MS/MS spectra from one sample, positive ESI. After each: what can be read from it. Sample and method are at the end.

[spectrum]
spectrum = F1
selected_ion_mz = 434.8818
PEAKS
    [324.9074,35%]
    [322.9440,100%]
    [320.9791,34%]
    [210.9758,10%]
Likely inorganic or metal-containing ion. Confidence 0.80. Retention 1.5 min.

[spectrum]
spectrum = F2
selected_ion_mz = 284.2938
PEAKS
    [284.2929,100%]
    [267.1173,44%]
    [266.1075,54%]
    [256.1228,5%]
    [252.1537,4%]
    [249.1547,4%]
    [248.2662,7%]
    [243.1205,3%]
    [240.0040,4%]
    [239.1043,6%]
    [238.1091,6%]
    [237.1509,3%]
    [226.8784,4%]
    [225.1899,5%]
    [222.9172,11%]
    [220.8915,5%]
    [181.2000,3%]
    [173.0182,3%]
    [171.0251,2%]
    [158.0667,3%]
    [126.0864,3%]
Tentative composition C18H38NO+. This scan alone may not settle the call. Much of the strong signal is not assigned to this ion. Retention 1.4 min.

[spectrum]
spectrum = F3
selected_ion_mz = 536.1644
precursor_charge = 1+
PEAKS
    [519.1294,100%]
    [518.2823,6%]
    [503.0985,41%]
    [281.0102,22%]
Likely siloxane background ion. This scan alone may not settle the call. Confidence 0.93. Retention 1.5 min.

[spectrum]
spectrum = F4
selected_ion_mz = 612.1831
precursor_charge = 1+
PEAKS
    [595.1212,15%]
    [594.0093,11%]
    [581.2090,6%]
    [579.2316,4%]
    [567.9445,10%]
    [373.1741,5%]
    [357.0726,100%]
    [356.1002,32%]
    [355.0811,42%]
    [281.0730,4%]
Likely siloxane background ion. This scan alone may not settle the call. Confidence 0.83. Retention 1.6 min.

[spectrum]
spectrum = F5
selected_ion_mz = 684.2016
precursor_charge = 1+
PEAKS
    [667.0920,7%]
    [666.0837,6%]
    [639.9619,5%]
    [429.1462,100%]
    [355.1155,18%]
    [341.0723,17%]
Likely siloxane background ion. This scan alone may not settle the call. Confidence 0.93. Retention 1.6 min.

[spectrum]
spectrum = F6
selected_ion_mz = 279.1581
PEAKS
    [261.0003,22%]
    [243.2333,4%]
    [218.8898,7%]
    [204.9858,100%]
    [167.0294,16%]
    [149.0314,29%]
Tentative composition C16H23O4+. This scan alone may not settle the call. Much of the strong signal is not assigned to this ion. Retention 1.4 min.

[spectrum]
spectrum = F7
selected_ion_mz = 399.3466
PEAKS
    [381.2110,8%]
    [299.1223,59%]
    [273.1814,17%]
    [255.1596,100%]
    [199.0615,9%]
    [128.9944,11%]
Composition C24H47O4+; not identified further. This scan alone may not settle the call. Much of the strong signal is not assigned to this ion. Retention 1.6 min.

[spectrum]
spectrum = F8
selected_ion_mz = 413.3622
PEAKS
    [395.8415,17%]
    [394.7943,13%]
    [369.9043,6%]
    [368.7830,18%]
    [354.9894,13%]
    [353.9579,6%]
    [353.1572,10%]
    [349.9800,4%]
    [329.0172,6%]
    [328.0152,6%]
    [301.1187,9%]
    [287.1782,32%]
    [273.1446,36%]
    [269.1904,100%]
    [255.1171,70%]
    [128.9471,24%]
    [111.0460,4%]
Tentative composition C25H49O4+. This scan alone may not settle the call. Much of the strong signal is not assigned to this ion. Retention 1.7 min.

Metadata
Organism or sample type: Homo sapiens
Mass spectrometer: LTQ Orbitrap Velos
Preparation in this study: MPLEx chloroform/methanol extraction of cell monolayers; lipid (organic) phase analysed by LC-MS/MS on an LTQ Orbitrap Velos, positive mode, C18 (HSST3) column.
Run details: treatment: pandemic H1N1 influenza virus (Cal04); time: 36 h; method: lipidomics LC-MS/MS, positive mode, C18 column, LTQ Orbitrap Velos; material: cultured lung cells, lipid extract; strain: Calu-3; extract: MPLEx chloroform/methanol, organic phase (lipids)
Study: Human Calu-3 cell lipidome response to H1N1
Tags: omics, lipidomics, H7N9
